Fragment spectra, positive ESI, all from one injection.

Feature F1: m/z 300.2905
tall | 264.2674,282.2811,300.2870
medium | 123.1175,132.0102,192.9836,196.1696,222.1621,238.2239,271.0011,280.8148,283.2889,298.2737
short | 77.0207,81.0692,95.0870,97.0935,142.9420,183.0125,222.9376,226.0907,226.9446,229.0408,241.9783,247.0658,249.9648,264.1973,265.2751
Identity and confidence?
Precursor loses H2O to 282.2811. Eluted at 5.9 min.

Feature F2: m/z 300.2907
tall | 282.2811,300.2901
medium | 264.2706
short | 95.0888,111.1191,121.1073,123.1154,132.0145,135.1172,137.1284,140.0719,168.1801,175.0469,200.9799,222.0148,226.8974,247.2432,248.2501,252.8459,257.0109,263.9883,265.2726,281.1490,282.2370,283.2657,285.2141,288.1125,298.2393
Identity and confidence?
C18H38NO2+; most likely C18H37NO2 as [M+H]+. No structure assigned. Eluted at 6.0 min.
Assigned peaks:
  135.1172 C10H15+ (loss of C8H23NO2)
  247.2432 C18H31+ (loss of 2 H2O + NH3)
  264.2706 C18H34N+ (loss of 2 H2O)
  282.2811 C18H36NO+ (loss of H2O)
  283.2657 C18H35O2+ (loss of NH3)
  300.2901 C18H38NO2+ precursor

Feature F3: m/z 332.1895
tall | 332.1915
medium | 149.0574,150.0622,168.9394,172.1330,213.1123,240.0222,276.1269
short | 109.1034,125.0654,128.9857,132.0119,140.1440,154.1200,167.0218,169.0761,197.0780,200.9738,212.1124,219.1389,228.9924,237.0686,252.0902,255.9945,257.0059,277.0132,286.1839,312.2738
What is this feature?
Precursor loses CH2O2 to 286.1839, C4H8 to 276.1269. Small ions: 140.1440 C9H18N+. Eluted at 6.0 min.

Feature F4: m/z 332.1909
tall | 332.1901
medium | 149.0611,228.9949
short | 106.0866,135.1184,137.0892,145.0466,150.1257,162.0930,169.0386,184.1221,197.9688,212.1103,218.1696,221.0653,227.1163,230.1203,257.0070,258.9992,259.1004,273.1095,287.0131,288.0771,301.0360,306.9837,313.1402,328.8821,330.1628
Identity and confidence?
Small ions: 106.0866 C4H12NO2+. Eluted at 6.0 min.

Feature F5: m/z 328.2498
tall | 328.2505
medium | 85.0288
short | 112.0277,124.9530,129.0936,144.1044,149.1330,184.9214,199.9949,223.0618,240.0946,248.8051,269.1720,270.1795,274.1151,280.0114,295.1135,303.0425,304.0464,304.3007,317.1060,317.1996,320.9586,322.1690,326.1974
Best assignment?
Ion formula probably C18H34NO4+. Eluted at 6.1 min.
Assigned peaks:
  85.0288 C4H5O2+
  149.1330 C11H17+ (loss of C7H17NO4)
  328.2505 C18H34NO4+ precursor

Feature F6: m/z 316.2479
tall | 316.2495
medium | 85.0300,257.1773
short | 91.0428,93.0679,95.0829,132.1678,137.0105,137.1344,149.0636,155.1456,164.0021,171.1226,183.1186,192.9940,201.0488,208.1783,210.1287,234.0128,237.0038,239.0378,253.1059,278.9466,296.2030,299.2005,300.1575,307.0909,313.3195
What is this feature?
Ion formula probably C17H34NO4+. Eluted at 6.1 min.

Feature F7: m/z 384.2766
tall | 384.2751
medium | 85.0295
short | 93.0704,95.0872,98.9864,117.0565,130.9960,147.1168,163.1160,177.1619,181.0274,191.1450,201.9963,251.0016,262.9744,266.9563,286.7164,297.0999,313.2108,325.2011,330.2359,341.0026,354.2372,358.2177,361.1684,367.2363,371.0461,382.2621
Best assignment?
Small ions: 147.1168 C11H15+, 93.0704 C7H9+, 85.0295 C4H5O2+. Eluted at 6.2 min.

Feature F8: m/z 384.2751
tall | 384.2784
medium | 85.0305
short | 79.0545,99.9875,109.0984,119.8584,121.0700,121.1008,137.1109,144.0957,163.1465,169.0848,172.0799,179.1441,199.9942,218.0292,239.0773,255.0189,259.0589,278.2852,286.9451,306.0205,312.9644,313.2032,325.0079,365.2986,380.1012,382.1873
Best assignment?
Ion formula probably C21H38NO5+. The call may need more than this one scan. Eluted at 6.2 min.

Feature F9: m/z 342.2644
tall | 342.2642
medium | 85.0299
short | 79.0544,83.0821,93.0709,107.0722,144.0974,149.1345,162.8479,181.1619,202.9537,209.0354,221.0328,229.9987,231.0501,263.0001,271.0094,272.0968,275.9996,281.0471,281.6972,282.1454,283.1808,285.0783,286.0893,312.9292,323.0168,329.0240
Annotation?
Ion formula probably C19H36NO4+. Eluted at 6.5 min.

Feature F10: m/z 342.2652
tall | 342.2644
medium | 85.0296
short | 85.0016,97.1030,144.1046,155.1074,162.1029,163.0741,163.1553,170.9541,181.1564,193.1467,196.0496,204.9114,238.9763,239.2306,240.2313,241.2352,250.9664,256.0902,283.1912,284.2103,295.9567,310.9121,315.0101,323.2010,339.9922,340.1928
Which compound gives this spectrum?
Ion formula probably C19H36NO4+. Likely class: Fatty Acyls. Eluted at 6.5 min.
Assigned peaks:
  85.0296 C4H5O2+
  155.1074 C9H15O2+ (loss of C10H21NO2)
  283.1912 C16H27O4+ (loss of C3H9N)
  342.2644 C19H36NO4+ precursor

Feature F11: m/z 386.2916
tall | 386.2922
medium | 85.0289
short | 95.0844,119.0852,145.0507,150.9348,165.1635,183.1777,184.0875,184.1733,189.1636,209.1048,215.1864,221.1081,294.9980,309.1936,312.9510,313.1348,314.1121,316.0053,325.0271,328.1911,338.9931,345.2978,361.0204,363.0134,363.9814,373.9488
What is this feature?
Ion formula probably C21H40NO5+. Eluted at 6.6 min.

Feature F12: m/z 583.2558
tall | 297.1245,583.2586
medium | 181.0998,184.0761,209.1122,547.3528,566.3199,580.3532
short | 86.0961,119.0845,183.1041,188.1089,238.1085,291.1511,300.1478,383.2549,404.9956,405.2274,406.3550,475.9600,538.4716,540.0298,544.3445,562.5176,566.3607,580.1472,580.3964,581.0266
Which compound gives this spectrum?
Small ions: 86.0961 C5H12N+. Eluted at 6.6 min.

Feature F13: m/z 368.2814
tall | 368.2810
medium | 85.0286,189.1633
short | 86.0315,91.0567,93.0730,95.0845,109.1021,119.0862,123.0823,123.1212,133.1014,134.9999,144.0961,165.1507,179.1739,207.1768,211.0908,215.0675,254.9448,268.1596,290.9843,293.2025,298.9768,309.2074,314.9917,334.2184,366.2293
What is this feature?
Ion formula C21H38NO4+; adduct and structure open. Eluted at 6.9 min.

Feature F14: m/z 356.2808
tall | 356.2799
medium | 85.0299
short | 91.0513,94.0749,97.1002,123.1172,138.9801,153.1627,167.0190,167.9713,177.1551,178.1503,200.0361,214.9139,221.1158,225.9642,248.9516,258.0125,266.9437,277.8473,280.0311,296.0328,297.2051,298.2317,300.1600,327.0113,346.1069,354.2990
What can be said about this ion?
Ion formula C20H38NO4+; adduct and structure open. A better scan would help confirm this. Eluted at 6.9 min.

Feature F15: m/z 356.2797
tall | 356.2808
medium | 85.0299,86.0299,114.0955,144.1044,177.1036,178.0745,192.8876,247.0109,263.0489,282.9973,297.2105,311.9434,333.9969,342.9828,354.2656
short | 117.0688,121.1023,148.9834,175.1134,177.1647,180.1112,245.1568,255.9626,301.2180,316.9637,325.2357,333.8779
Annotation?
Ion formula probably C20H38NO4+. A better scan would help confirm this. Much of the strong signal is not assigned to this ion. Eluted at 7.0 min.

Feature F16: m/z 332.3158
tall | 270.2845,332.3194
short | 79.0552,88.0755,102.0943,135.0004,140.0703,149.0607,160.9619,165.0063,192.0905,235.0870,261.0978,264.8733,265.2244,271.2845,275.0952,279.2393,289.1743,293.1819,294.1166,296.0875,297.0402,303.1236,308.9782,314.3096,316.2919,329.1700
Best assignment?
Ion formula probably C19H42NO3+. A better scan would help confirm this. Eluted at 7.0 min.

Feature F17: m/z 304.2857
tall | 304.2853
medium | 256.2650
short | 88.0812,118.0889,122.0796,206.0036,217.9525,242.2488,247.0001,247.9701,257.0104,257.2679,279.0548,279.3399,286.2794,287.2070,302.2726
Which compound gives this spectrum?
Ion formula probably C17H38NO3+. A better scan would help confirm this. Eluted at 7.0 min.
Assigned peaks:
  242.2488 C15H32NO+ (loss of C2H6O2)
  256.2650 C16H34NO+ (loss of CH4O2)
  304.2853 C17H38NO3+ precursor

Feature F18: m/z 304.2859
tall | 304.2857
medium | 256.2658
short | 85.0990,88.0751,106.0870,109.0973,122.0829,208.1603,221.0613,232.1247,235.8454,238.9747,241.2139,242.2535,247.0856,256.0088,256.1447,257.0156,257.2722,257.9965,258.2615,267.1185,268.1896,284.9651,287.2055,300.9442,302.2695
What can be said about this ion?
Ion formula probably C17H38NO3+. Eluted at 7.1 min.
Assigned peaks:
  106.0870 C4H12NO2+ (loss of C13H26O)
  256.2658 C16H34NO+ (loss of CH4O2)
  304.2857 C17H38NO3+ precursor

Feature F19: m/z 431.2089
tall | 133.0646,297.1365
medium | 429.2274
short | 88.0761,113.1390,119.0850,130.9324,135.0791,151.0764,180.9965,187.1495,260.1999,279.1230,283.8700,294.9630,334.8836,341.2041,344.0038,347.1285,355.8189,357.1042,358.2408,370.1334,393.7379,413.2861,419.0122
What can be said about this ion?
Ion formula probably C25H27N4O3+. Eluted at 7.1 min.
Assigned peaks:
  88.0761 C4H10NO+
  133.0646 C9H9O+
  151.0764 C9H11O2+
  187.1495 C14H19+
  297.1365 C16H17N4O2+ (loss of C9H10O)
  341.2041 C24H25N2+ (loss of CH2N2O3)

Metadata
Organism or sample type: Mus musculus
Acquired on: maXis
Treatment: saline, no Streptococcus
Material: placenta
Study: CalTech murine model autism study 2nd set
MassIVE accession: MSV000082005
